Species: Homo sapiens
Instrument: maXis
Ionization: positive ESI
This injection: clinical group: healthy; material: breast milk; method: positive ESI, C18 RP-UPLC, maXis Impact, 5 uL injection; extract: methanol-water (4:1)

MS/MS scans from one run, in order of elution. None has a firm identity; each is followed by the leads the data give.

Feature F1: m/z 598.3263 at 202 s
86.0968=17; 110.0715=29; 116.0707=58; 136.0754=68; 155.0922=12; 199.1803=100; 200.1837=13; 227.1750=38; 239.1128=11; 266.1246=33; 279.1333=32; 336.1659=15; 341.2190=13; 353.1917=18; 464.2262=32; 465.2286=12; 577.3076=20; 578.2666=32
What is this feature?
Low-mass fragments fit 155.0922 C6H11N4O+, 116.0707 C5H10NO2+, 86.0968 C5H12N+. Commonly read as 86.0968 (leucine or isoleucine immonium), though other structures fit.

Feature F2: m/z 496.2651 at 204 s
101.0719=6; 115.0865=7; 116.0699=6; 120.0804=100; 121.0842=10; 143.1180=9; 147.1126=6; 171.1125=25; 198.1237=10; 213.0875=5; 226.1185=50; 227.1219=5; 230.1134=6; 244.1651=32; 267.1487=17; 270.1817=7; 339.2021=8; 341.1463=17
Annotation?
Low-mass fragments fit 147.1126 C6H15N2O2+, 143.1180 C7H15N2O+, 120.0804 C8H10N+, 116.0699 C5H10NO2+, 115.0865 C5H11N2O+. Commonly read as 120.0804 (phenylalanine immonium), though other structures fit. Tentative formulas, best first: C24H38N3O8+ 0.18.

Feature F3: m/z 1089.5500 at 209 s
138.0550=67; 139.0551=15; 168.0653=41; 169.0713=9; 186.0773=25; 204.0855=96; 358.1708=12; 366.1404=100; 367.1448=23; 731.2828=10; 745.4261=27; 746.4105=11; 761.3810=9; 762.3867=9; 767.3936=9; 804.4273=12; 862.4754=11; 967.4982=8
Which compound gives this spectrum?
Low-mass fragments fit 139.0551 C11H7+, 138.0550 C7H8NO2+.

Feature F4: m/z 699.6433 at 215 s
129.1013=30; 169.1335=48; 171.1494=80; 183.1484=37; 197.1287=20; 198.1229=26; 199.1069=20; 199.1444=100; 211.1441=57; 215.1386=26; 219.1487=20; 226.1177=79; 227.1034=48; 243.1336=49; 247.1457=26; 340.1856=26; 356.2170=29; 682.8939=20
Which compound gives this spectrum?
Low-mass fragments fit 171.1494 C9H19N2O+.

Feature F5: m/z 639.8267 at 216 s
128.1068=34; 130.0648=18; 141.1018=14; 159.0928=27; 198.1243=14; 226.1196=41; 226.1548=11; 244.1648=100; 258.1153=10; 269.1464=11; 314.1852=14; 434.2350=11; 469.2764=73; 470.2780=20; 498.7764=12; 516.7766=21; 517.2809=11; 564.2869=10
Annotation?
Low-mass fragments fit 130.0648 C9H8N+. Commonly read as 130.0648 (indole methylene), though other structures fit.

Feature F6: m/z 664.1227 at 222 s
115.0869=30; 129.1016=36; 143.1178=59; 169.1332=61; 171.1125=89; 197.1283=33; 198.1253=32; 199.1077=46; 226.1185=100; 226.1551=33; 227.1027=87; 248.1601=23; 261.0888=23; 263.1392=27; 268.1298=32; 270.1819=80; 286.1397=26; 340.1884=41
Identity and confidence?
Low-mass fragments fit 115.0869 C5H11N2O+.

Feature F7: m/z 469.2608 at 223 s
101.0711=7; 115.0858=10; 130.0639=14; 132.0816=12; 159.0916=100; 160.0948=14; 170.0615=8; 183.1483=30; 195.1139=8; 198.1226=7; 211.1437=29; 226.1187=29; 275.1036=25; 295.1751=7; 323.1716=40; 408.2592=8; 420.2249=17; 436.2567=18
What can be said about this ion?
Low-mass fragments fit 159.0916 C10H11N2+, 132.0816 C9H10N+, 115.0858 C5H11N2O+, 101.0711 C4H9N2O+. Commonly read as 159.0916 (tryptophan immonium), though other structures fit.

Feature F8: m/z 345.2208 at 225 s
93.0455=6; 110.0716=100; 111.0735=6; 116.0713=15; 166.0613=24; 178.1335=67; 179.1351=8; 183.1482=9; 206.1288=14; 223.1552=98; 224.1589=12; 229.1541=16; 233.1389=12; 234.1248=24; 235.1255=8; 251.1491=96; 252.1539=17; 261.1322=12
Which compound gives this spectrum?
Probably not a sample metabolite as such: magnesium adduct ion, MgC13H34N2O5Na+. Confidence 0.51.

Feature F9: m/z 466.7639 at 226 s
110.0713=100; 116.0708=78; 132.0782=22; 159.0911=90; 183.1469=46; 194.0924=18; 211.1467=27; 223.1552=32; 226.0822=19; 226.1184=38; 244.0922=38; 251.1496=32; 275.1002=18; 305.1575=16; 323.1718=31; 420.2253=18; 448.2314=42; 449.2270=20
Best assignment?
Low-mass fragments fit 159.0911 C10H11N2+, 116.0708 C5H10NO2+, 110.0713 C5H8N3+. Commonly read as 159.0911 (tryptophan immonium), 110.0713 (histidine immonium), though other structures fit.

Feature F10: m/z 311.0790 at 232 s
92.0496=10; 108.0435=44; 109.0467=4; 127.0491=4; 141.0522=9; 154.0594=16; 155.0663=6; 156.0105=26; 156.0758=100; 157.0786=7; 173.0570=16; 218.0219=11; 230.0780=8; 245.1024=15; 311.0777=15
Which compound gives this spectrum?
Tentative composition C12H15N4O4S+. A better scan would help confirm this.

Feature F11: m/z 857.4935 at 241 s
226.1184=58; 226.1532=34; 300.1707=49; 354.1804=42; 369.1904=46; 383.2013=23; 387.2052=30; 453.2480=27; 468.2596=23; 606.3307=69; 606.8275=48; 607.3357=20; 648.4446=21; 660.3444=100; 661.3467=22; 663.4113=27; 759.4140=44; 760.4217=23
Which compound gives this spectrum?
No confident match or formula.

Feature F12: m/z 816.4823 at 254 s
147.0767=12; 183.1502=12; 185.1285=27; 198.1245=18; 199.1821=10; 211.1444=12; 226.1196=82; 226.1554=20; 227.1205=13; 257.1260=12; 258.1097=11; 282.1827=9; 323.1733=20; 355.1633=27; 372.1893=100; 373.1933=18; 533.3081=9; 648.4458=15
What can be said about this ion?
Low-mass fragments fit 147.0767 C5H11N2O3+.

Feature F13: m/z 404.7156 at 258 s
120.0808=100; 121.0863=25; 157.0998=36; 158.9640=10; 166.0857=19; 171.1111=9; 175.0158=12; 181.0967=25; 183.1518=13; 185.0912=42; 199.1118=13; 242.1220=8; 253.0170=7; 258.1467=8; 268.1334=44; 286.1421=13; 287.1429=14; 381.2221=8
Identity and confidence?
Low-mass fragments fit 120.0808 C8H10N+. Commonly read as 120.0808 (phenylalanine immonium), though other structures fit.

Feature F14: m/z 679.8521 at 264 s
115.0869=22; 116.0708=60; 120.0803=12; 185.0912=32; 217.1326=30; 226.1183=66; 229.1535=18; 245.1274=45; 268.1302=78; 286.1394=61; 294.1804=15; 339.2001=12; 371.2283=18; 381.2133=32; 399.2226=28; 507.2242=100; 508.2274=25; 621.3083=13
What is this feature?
Low-mass fragments fit 120.0803 C8H10N+, 116.0708 C5H10NO2+, 115.0869 C5H11N2O+.

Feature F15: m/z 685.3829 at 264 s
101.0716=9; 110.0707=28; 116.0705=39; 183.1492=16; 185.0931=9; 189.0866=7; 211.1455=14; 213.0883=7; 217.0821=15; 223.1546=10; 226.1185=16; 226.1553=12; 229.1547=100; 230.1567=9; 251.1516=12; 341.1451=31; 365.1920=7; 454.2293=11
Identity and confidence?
Low-mass fragments fit 116.0705 C5H10NO2+, 110.0707 C5H8N3+, 101.0716 C4H9N2O+. Commonly read as 110.0707 (histidine immonium), though other structures fit.

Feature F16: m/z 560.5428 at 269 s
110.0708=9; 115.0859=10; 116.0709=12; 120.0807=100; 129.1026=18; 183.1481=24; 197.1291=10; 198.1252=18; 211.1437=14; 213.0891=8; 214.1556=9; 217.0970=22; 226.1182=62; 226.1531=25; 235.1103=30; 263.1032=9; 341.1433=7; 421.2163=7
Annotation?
Low-mass fragments fit 129.1026 C6H13N2O+, 120.0807 C8H10N+, 116.0709 C5H10NO2+, 115.0859 C5H11N2O+, 110.0708 C5H8N3+. Commonly read as 120.0807 (phenylalanine immonium), though other structures fit.

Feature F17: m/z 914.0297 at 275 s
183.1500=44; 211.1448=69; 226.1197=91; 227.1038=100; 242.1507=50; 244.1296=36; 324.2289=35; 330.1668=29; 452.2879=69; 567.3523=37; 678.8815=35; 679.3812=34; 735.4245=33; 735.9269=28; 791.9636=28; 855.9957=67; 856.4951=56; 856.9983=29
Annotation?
No confident match or formula.

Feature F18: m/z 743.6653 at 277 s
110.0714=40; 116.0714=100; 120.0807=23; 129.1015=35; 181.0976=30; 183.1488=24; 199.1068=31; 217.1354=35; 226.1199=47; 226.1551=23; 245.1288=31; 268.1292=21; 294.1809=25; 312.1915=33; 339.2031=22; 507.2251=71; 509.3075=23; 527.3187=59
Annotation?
Low-mass fragments fit 120.0807 C8H10N+, 116.0714 C5H10NO2+. Commonly read as 120.0807 (phenylalanine immonium), though other structures fit.

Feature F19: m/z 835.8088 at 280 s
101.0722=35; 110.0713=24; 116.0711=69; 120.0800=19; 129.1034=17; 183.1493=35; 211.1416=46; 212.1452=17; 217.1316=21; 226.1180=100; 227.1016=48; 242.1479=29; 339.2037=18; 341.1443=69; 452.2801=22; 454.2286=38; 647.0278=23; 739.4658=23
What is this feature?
Low-mass fragments fit 120.0800 C8H10N+, 116.0711 C5H10NO2+, 110.0713 C5H8N3+. Commonly read as 120.0800 (phenylalanine immonium), 110.0713 (histidine immonium), though other structures fit.

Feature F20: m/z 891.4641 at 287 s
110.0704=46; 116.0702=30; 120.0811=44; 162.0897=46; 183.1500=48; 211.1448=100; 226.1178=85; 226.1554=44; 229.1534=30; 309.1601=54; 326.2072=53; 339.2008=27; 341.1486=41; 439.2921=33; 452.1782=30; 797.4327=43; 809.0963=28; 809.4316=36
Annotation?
Low-mass fragments fit 120.0811 C8H10N+, 116.0702 C5H10NO2+. Commonly read as 120.0811 (phenylalanine immonium), though other structures fit.

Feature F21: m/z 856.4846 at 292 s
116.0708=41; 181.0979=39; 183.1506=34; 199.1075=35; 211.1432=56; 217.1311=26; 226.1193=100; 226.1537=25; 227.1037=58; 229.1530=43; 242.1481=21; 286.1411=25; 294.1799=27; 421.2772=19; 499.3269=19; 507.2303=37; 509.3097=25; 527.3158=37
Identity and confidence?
Low-mass fragments fit 116.0708 C5H10NO2+.

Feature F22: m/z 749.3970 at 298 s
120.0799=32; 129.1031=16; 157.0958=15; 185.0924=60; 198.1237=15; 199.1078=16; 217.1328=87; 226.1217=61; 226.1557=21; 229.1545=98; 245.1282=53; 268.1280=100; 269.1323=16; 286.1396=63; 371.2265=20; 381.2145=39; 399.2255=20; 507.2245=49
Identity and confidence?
Low-mass fragments fit 129.1031 C6H13N2O+.

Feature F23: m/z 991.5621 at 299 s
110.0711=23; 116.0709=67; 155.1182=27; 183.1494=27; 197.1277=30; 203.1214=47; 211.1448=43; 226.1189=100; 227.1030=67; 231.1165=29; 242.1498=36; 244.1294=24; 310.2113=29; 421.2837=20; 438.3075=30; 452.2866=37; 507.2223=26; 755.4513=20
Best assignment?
Low-mass fragments fit 155.1182 C8H15N2O+, 116.0709 C5H10NO2+, 110.0711 C5H8N3+. Commonly read as 110.0711 (histidine immonium), though other structures fit.

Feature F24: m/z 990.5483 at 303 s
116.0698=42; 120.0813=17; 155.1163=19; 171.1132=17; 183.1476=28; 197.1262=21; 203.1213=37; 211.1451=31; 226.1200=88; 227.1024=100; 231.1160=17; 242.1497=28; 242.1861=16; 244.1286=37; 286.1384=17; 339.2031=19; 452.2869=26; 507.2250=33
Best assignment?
Low-mass fragments fit 120.0813 C8H10N+, 116.0698 C5H10NO2+. Commonly read as 120.0813 (phenylalanine immonium), though other structures fit.

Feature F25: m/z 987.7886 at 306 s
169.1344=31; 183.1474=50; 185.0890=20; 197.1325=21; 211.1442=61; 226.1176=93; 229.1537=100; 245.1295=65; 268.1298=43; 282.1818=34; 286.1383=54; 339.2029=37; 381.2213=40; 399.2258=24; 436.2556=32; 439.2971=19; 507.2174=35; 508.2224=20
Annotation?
Low-mass fragments fit 169.1344 C9H17N2O+.
